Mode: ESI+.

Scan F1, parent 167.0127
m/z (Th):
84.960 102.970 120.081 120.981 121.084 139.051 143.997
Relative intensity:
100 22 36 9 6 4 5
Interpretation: Probably not a sample metabolite as such: calcium adduct ion, CaC5H7N2O2+. Eluted at 46 s.

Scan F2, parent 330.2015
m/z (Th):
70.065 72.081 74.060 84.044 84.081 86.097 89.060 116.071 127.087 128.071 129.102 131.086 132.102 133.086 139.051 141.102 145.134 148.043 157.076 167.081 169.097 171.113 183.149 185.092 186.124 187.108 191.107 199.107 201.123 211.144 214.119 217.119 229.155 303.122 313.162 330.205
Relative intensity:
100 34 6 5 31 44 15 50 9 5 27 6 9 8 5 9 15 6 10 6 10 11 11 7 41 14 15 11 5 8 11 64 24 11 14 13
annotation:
[C4H8N+] [C4H10N+] [C3H8NO+] [C4H6NO+] [C5H10N+] [C5H12N+] [C4H9O2+] [C5H10NO2+] [C6H11N2O+] [C6H10NO2+] [C6H13N2O+] [C10H11+] [C6H14NO2+] - [C6H7N2O2+] [C7H13N2O+] [C7H17N2O+] - [C10H9N2+] [C8H11N2O2+] [C8H13N2O2+] [C8H15N2O2+] [C10H19N2O+] [C8H13N2O3+] [C8H16N3O2+] [C8H15N2O3+] [C12H15O2+] [C9H15N2O3+] [C9H17N2O3+] [C11H19N2O2+] [C9H16N3O3+] [C9H17N2O4+] [C11H21N2O3+] - - [precursor]
Interpretation: Tentatively Thr-Pro-Ile, CCC(C)C(NC(=O)C1CCCN1C(=O)C(N)C(C)O)C(=O)O or a related isomer (C15H27N3O5, [M+H]+). Eluted at 49 s.

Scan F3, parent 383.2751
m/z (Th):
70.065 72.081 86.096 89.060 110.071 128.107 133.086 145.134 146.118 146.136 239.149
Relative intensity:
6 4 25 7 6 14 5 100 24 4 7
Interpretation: Candidate ion formulas, none certain: C17H39N2O7+ 0.09. Small ions: 146.118 C7H16NO2+, 145.134 C7H17N2O+, 110.071 C5H8N3+, 89.060 C4H9O2+, 86.096 C5H12N+, 70.065 C4H8N+. Eluted at 47 s.

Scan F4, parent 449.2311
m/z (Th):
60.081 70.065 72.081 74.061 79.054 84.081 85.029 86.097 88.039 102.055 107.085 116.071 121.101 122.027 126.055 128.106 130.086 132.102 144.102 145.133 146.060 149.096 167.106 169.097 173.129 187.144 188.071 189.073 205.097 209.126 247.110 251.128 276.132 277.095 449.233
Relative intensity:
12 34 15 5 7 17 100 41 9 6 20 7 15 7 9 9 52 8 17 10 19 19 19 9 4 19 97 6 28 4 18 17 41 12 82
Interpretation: Candidate ion formulas, none certain: C20H37N2O7S+ 0.15. Small ions: 169.097 C8H13N2O2+, 149.096 C10H13O+, 144.102 C7H14NO2+, 116.071 C5H10NO2+, 107.085 C8H11+, 102.055 C4H8NO2+, 88.039 C3H6NO2+, 86.097 C5H12N+, 85.029 C4H5O2+, 84.081 C5H10N+, 79.054 C6H7+, 74.061 C3H8NO+, 72.081 C4H10N+, 70.065 C4H8N+, 60.081 C3H10N+. Eluted at 44 s.

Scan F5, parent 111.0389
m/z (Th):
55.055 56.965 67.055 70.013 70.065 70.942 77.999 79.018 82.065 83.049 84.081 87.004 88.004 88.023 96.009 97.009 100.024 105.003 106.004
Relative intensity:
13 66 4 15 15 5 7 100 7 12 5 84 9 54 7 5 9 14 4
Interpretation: No annotation. Eluted at 44 s.

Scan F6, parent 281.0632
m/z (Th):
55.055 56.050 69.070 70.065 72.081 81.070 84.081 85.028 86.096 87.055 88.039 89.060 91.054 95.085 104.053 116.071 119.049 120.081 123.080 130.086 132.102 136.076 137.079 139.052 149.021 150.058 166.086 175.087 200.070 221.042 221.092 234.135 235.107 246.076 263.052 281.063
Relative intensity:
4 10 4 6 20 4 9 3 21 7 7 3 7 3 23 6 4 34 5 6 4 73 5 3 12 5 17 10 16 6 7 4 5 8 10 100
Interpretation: Mass differences fit H2O to 263.052, C5H8O4 to 149.021. Small ions: 116.071 C5H10NO2+, 91.054 C7H7+, 88.039 C3H6NO2+, 87.055 C3H7N2O+, 72.081 C4H10N+, 70.065 C4H8N+, 69.070 C5H9+, 56.050 C3H6N+, 55.055 C4H7+. Eluted at 50 s.

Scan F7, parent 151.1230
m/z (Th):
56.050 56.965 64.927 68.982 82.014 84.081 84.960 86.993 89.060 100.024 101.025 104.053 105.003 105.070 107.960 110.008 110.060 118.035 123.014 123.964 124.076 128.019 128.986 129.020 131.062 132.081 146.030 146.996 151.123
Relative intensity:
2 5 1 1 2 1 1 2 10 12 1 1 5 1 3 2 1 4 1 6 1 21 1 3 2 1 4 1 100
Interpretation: Ion formula probably C9H15N2+. The call may need more than this one scan. Eluted at 49 s.

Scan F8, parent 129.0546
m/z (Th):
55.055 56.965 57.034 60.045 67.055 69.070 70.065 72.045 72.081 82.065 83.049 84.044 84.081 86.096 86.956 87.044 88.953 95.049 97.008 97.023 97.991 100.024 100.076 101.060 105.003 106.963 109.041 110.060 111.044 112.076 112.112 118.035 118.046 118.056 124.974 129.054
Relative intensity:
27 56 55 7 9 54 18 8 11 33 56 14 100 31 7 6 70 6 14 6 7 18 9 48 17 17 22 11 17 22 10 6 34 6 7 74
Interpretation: Mass differences fit H2O to 111.044, CO to 101.060, CH2O2 to 83.049, C2H2O3 to 55.055. Small ions: 101.060 C5H9O2+, 87.044 C4H7O2+, 84.044 C4H6NO+, 83.049 C5H7O+, 72.045 C3H6NO+, 69.070 C5H9+, 67.055 C5H7+, 60.045 C2H6NO+, 57.034 C3H5O+, 55.055 C4H7+. Eluted at 47 s.

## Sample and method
Source: Homo sapiens
Acquired on: Q Exactive
Study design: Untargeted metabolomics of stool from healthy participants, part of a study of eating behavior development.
Run details: clinical group: healthy; extract: ethanol-water (9:1); method: C18 RP-UHPLC, Q Exactive, positive mode; material: stool
Data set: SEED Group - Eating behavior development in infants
